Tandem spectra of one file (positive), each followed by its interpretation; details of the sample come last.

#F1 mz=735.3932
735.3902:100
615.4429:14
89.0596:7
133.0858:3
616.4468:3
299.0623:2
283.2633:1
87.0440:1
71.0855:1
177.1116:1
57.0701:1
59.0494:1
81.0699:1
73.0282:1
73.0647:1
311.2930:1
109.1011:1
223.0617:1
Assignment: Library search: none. No formula scored well. Fragments with one fitting formula: 133.0858 C6H13O3+, 89.0596 C4H9O2+, 87.0440 C4H7O2+, 81.0699 C6H9+, 73.0282 C3H5O2+, 71.0855 C5H11+, 59.0494 C3H7O+, 57.0701 C4H9+. Possible markers: 133.0858 (polyethylene glycol unit), 89.0596 (polyethylene glycol unit). RT = 468 s

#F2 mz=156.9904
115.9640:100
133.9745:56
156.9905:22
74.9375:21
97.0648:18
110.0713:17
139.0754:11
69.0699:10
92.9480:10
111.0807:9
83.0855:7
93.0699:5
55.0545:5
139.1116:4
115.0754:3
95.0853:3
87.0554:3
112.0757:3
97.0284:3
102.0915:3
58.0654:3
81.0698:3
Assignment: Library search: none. No formula scored well. RT = 472 s

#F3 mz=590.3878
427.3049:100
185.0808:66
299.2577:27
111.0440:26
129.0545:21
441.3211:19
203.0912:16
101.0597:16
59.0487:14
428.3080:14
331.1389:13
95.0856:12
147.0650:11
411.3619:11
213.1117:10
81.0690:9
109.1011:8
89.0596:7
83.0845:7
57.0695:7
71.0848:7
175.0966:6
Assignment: Ion formula probably C30H56NO10+. RT = 476 s.
Fragment ions: 57.0695 C4H9+; 59.0487 C3H7O+; 71.0848 C5H11+; 81.0690 C6H9+; 83.0845 C6H11+; 89.0596 C4H9O2+; 95.0856 C7H11+; 101.0597 C5H9O2+; 109.1011 C8H13+; 111.0440 C6H7O2+; 129.0545 C6H9O3+; 147.0650 C6H11O4+; 175.0966 C8H15O4+; 185.0808 C9H13O4+; 203.0912 C9H15O5+; 213.1117 C11H17O4+; 299.2577 C18H35O3+; 331.1389 C15H23O8+; 411.3619 C29H47O+; 427.3049 C24H43O6+; 441.3211 C25H45O6+

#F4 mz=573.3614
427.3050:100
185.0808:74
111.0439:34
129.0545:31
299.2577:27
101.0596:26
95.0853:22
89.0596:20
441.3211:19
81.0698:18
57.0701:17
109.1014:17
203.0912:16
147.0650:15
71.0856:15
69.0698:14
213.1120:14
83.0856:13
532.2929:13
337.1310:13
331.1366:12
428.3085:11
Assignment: Ion formula probably C30H53O10+. This scan alone may not settle the call. RT = 477 s.
Fragment ions: 57.0701 C4H9+; 69.0698 C5H9+; 71.0856 C5H11+; 81.0698 C6H9+; 83.0856 C6H11+; 89.0596 C4H9O2+; 95.0853 C7H11+; 101.0596 C5H9O2+; 109.1014 C8H13+; 111.0439 C6H7O2+; 129.0545 C6H9O3+; 147.0650 C6H11O4+; 185.0808 C9H13O4+; 203.0912 C9H15O5+; 213.1120 C11H17O4+; 299.2577 C18H35O3+; 427.3050 C24H43O6+; 441.3211 C25H45O6+

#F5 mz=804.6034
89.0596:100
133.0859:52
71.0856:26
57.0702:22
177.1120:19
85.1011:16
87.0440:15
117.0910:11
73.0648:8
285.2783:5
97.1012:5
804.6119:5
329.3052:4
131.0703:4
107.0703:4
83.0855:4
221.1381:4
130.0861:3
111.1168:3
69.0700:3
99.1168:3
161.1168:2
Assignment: [M+NH4]+ of C40H82O14; a weak lead is CCCCCCCCCCCCCCOCCOCCOCCOCCOCCOCCOCCOCCOCCOCCOCCOCCOCCO or something close to it. Likely class: Organooxygen compounds. RT = 476 s.
Chance of each structure for C40H82O14 [M+NH4]+: CCCCCCCCCCCCCCOCCOCCOCCOCCOCCOCCOCCOCCOCCOCCOCCOCCOCCO 0.51; other 0.49
Fragment ions: 57.0702 C4H9+; 71.0856 C5H11+; 73.0648 C4H9O+; 85.1011 C6H13+; 87.0440 C4H7O2+; 89.0596 C4H9O2+; 97.1012 C7H13+; 117.0910 C6H13O2+; 131.0703 C6H11O3+; 133.0859 C6H13O3+; 177.1120 C8H17O4+; 285.2783 C18H37O2+; 329.3052 C20H41O3+; 804.6119 C40H86NO14+ (precursor)

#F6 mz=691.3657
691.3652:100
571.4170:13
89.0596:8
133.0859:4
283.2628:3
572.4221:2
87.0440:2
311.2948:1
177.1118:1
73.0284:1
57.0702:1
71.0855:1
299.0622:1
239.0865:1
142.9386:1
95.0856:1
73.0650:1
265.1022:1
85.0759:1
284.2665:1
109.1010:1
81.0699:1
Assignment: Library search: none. No formula scored well. Fragments with one fitting formula: 133.0859 C6H13O3+, 95.0856 C7H11+, 89.0596 C4H9O2+, 87.0440 C4H7O2+, 73.0650 C4H9O+, 73.0284 C3H5O2+, 71.0855 C5H11+, 57.0702 C4H9+. Possible markers: 133.0859 (polyethylene glycol unit), 89.0596 (polyethylene glycol unit). RT = 467 s

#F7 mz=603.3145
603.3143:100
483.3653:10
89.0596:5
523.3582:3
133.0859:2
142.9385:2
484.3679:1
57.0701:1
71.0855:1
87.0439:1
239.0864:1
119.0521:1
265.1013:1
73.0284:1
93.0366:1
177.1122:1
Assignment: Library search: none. No formula scored well. Losses from the precursor: SO3 to 523.3582. Fragments with one fitting formula: 133.0859 C6H13O3+, 89.0596 C4H9O2+, 87.0439 C4H7O2+, 73.0284 C3H5O2+, 71.0855 C5H11+, 57.0701 C4H9+. Possible markers: 133.0859 (polyethylene glycol unit), 89.0596 (polyethylene glycol unit). RT = 465 s

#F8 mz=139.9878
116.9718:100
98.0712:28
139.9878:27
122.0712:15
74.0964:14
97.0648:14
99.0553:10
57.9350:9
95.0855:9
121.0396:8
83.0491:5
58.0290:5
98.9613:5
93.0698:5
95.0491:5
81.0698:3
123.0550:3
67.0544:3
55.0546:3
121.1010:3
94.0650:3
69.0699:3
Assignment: Likely inorganic or metal-containing ion. This scan alone may not settle the call. RT = 471 s

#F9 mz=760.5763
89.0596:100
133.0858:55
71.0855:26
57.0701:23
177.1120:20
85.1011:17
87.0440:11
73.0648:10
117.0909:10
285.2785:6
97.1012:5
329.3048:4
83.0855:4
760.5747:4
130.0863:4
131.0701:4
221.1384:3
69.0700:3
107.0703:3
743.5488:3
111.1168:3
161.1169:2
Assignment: [M+NH4]+ of C38H78O13; a weak lead is CCCCCCCCCCCCCCOCCOCCOCCOCCOCCOCCOCCOCCOCCOCCOCCOCCO or something close to it. Likely class: Organooxygen compounds. RT = 476 s.
Chance of each structure for C38H78O13 [M+NH4]+: CCCCCCCCCCCCCCOCCOCCOCCOCCOCCOCCOCCOCCOCCOCCOCCOCCO 0.53; other 0.47
Fragment ions: 57.0701 C4H9+; 71.0855 C5H11+; 73.0648 C4H9O+; 85.1011 C6H13+; 87.0440 C4H7O2+; 89.0596 C4H9O2+; 97.1012 C7H13+; 117.0909 C6H13O2+; 133.0858 C6H13O3+; 177.1120 C8H17O4+; 285.2785 C18H37O2+; 329.3048 C20H41O3+; 760.5747 C38H82NO13+ (precursor)

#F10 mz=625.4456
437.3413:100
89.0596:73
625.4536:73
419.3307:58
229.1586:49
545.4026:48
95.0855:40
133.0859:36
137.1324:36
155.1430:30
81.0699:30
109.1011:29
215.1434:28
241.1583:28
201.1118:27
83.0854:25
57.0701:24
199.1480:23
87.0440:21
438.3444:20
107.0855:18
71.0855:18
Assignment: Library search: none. No formula scored well. Fragments with one fitting formula: 155.1430 C10H19O+, 137.1324 C10H17+, 133.0859 C6H13O3+, 109.1011 C8H13+, 107.0855 C8H11+, 95.0855 C7H11+, 89.0596 C4H9O2+, 87.0440 C4H7O2+, 83.0854 C6H11+, 81.0699 C6H9+, 71.0855 C5H11+, 57.0701 C4H9+. Possible markers: 133.0859 (polyethylene glycol unit), 89.0596 (polyethylene glycol unit). RT = 478 s

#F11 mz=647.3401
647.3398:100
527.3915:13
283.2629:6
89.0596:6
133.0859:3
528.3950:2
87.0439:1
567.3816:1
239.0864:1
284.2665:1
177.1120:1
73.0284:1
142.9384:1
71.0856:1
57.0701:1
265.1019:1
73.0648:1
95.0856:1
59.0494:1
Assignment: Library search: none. No formula scored well. Fragments with one fitting formula: 133.0859 C6H13O3+, 89.0596 C4H9O2+, 87.0439 C4H7O2+, 73.0284 C3H5O2+, 71.0856 C5H11+, 57.0701 C4H9+. Possible markers: 133.0859 (polyethylene glycol unit), 89.0596 (polyethylene glycol unit). RT = 466 s

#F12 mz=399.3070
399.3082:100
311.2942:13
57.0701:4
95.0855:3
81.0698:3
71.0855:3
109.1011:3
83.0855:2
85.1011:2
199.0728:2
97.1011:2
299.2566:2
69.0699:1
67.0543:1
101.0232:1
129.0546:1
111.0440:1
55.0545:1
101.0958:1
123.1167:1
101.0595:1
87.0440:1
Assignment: Ion formula probably C21H44NaO5+. This scan alone may not settle the call. RT = 465 s.
Fragment ions: 55.0545 C4H7+; 57.0701 C4H9+; 67.0543 C5H7+; 69.0699 C5H9+; 71.0855 C5H11+; 81.0698 C6H9+; 83.0855 C6H11+; 85.1011 C6H13+; 87.0440 C4H7O2+; 95.0855 C7H11+; 97.1011 C7H13+; 101.0232 C4H5O3+; 101.0595 C5H9O2+; 101.0958 C6H13O+; 109.1011 C8H13+; 111.0440 C6H7O2+; 123.1167 C9H15+; 129.0546 C6H9O3+; 311.2942 C20H39O2+ (CH5NaO3 lost); 399.3082 C21H44NaO5+ (precursor)

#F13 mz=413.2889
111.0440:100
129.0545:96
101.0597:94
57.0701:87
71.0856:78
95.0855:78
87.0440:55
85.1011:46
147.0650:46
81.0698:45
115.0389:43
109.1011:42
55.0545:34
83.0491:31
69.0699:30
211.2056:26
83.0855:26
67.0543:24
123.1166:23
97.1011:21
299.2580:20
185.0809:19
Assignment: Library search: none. Ranked ion formulas (unconfirmed): C23H41O6+ (score 0.86, explains 100%). If right, neutral C23H40O6, [M+H]+. Assuming C23H41O6+: fragment formulas: 299.2580 C18H35O3+, 211.2056 C14H27O+, 185.0809 C9H13O4+, 147.0650 C6H11O4+, 129.0545 C6H9O3+, 123.1166 C9H15+, 115.0389 C5H7O3+, 111.0440 C6H7O2+, 109.1011 C8H13+, 101.0597 C5H9O2+, 97.1011 C7H13+, 95.0855 C7H11+, 87.0440 C4H7O2+, 85.1011 C6H13+, 83.0855 C6H11+, 83.0491 C5H7O+, 81.0698 C6H9+, 71.0856 C5H11+, 69.0699 C5H9+, 67.0543 C5H7+, 57.0701 C4H9+, 55.0545 C4H7+. RT = 466 s

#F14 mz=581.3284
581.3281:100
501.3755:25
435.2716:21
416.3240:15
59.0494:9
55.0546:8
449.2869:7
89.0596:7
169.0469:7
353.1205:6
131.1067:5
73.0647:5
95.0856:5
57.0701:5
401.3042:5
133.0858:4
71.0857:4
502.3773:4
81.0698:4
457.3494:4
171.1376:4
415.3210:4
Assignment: Ion formula probably C29H50NaO10+. This scan alone may not settle the call. RT = 469 s.
Fragment ions: 55.0546 C4H7+; 57.0701 C4H9+; 59.0494 C3H7O+; 71.0857 C5H11+; 73.0647 C4H9O+; 81.0698 C6H9+; 89.0596 C4H9O2+; 95.0856 C7H11+; 131.1067 C7H15O2+; 133.0858 C6H13O3+; 169.0469 C6H10NaO4+; 171.1376 C10H19O2+; 353.1205 C15H22NaO8+; 401.3042 C26H41O3+; 415.3210 C27H43O3+; 435.2716 C23H40NaO6+; 449.2869 C24H42NaO6+; 581.3281 C29H50NaO10+ (precursor)

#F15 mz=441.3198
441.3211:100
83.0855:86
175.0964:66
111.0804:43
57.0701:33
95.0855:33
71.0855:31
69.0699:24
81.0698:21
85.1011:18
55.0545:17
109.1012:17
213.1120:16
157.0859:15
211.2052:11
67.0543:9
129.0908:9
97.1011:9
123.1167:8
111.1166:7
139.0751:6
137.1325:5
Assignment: Ion formula probably C25H45O6+. RT = 473 s.
Fragment ions: 55.0545 C4H7+; 57.0701 C4H9+; 67.0543 C5H7+; 69.0699 C5H9+; 71.0855 C5H11+; 81.0698 C6H9+; 83.0855 C6H11+; 85.1011 C6H13+; 95.0855 C7H11+; 97.1011 C7H13+; 109.1012 C8H13+; 111.0804 C7H11O+; 111.1166 C8H15+; 123.1167 C9H15+; 129.0908 C7H13O2+; 137.1325 C10H17+; 139.0751 C8H11O2+; 157.0859 C8H13O3+; 175.0964 C8H15O4+; 211.2052 C14H27O+; 213.1120 C11H17O4+; 441.3211 C25H45O6+ (precursor)

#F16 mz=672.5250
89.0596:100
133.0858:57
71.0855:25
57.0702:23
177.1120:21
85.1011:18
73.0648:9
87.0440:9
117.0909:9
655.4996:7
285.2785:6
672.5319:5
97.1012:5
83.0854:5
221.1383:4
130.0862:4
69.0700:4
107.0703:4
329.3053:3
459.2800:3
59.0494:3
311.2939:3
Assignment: [M+NH4]+ of C34H70O11; a weak lead is CCCCCCCCCCCCCCOCCOCCOCCOCCOCCOCCOCCOCCOCCOCCO or something close to it. Likely class: Organooxygen compounds. RT = 478 s.
Chance of each structure for C34H70O11 [M+NH4]+: CCCCCCCCCCCCCCOCCOCCOCCOCCOCCOCCOCCOCCOCCOCCO 0.58; other 0.42
Fragment ions: 57.0702 C4H9+; 71.0855 C5H11+; 73.0648 C4H9O+; 83.0854 C6H11+; 85.1011 C6H13+; 87.0440 C4H7O2+; 89.0596 C4H9O2+; 97.1012 C7H13+; 117.0909 C6H13O2+; 133.0858 C6H13O3+; 177.1120 C8H17O4+; 221.1383 C10H21O5+; 285.2785 C18H37O2+; 655.4996 C34H71O11+ (NH3 lost); 672.5319 C34H74NO11+ (precursor)

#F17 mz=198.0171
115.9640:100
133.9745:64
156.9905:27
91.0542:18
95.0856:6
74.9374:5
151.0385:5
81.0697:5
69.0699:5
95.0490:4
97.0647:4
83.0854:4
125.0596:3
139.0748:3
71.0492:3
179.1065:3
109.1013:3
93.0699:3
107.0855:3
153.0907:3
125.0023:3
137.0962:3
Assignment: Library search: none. No formula scored well. RT = 470 s

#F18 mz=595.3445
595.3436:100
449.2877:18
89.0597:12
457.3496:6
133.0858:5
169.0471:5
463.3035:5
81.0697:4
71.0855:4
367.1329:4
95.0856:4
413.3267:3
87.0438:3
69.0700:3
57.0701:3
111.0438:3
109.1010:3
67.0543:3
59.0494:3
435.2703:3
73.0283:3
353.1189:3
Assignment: Ion formula probably C30H52NaO10+. RT = 474 s.
Fragment ions: 57.0701 C4H9+; 59.0494 C3H7O+; 67.0543 C5H7+; 69.0700 C5H9+; 71.0855 C5H11+; 73.0283 C3H5O2+; 81.0697 C6H9+; 87.0438 C4H7O2+; 89.0597 C4H9O2+; 95.0856 C7H11+; 109.1010 C8H13+; 111.0438 C6H7O2+; 133.0858 C6H13O3+; 169.0471 C6H10NaO4+; 413.3267 C24H45O5+; 435.2703 C23H40NaO6+; 449.2877 C24H42NaO6+; 463.3035 C25H44NaO6+; 595.3436 C30H52NaO10+ (precursor)

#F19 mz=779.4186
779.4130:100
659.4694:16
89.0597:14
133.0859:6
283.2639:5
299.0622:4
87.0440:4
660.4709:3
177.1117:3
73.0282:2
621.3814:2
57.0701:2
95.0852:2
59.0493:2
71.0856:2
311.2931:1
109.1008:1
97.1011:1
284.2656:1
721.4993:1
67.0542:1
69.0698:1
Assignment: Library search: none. No formula scored well. Fragments with one fitting formula: 133.0859 C6H13O3+, 109.1008 C8H13+, 97.1011 C7H13+, 95.0852 C7H11+, 89.0597 C4H9O2+, 87.0440 C4H7O2+, 73.0282 C3H5O2+, 71.0856 C5H11+, 69.0698 C5H9+, 67.0542 C5H7+, 59.0493 C3H7O+, 57.0701 C4H9+. Possible markers: 133.0859 (polyethylene glycol unit), 89.0597 (polyethylene glycol unit). RT = 475 s

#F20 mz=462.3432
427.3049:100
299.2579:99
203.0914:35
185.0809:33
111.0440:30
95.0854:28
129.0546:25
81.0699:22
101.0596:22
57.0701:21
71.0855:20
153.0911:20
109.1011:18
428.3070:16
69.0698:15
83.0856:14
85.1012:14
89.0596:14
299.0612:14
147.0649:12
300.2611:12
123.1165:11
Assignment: Ion formula probably C24H48NO7+. RT = 468 s.
Fragment ions: 57.0701 C4H9+; 69.0698 C5H9+; 71.0855 C5H11+; 81.0699 C6H9+; 83.0856 C6H11+; 85.1012 C6H13+; 95.0854 C7H11+; 101.0596 C5H9O2+; 109.1011 C8H13+; 111.0440 C6H7O2+; 123.1165 C9H15+; 129.0546 C6H9O3+; 147.0649 C6H11O4+; 153.0911 C9H13O2+; 185.0809 C9H13O4+; 203.0914 C9H15O5+; 299.2579 C18H35O3+; 427.3049 C24H43O6+ (H2O + NH3 lost)

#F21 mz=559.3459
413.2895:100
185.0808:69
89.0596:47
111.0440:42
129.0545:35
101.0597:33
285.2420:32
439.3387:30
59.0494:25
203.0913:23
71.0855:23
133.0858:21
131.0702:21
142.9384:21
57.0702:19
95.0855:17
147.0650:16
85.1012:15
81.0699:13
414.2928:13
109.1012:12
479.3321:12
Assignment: Ion formula probably C29H51O10+. RT = 464 s.
Fragment ions: 57.0702 C4H9+; 59.0494 C3H7O+; 71.0855 C5H11+; 81.0699 C6H9+; 85.1012 C6H13+; 89.0596 C4H9O2+; 95.0855 C7H11+; 101.0597 C5H9O2+; 109.1012 C8H13+; 111.0440 C6H7O2+; 129.0545 C6H9O3+; 131.0702 C6H11O3+; 133.0858 C6H13O3+; 147.0650 C6H11O4+; 185.0808 C9H13O4+; 203.0913 C9H15O5+; 285.2420 C17H33O3+; 413.2895 C23H41O6+

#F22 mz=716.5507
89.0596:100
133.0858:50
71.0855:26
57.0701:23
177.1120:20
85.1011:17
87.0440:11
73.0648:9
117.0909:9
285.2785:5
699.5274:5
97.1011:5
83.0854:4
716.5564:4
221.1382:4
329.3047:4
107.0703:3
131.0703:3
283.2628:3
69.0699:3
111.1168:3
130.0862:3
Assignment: [M+NH4]+ of C36H74O12; a weak lead is CCCCCCCCCCCCCCOCCOCCOCCOCCOCCOCCOCCOCCOCCOCCOCCO or something close to it. Likely class: Organooxygen compounds. RT = 477 s.
Chance of each structure for C36H74O12 [M+NH4]+: CCCCCCCCCCCCCCOCCOCCOCCOCCOCCOCCOCCOCCOCCOCCOCCO 0.56; other 0.44
Fragment ions: 57.0701 C4H9+; 71.0855 C5H11+; 73.0648 C4H9O+; 83.0854 C6H11+; 85.1011 C6H13+; 87.0440 C4H7O2+; 89.0596 C4H9O2+; 97.1011 C7H13+; 117.0909 C6H13O2+; 133.0858 C6H13O3+; 177.1120 C8H17O4+; 285.2785 C18H37O2+; 716.5564 C36H78NO12+ (precursor)

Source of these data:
Source given for the study: built environment
Mass spectrometer: Q Exactive
Preparation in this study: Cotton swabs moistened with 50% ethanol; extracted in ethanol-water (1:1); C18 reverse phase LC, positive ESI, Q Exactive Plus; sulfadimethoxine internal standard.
Setting: research building
Extract: 50% ethanol
Material: wood surface swab
Method: C18 positive ESI Q Exactive Plus
Surface location: stair_handrail
Study: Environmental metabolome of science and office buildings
Tags: built environment
MassIVE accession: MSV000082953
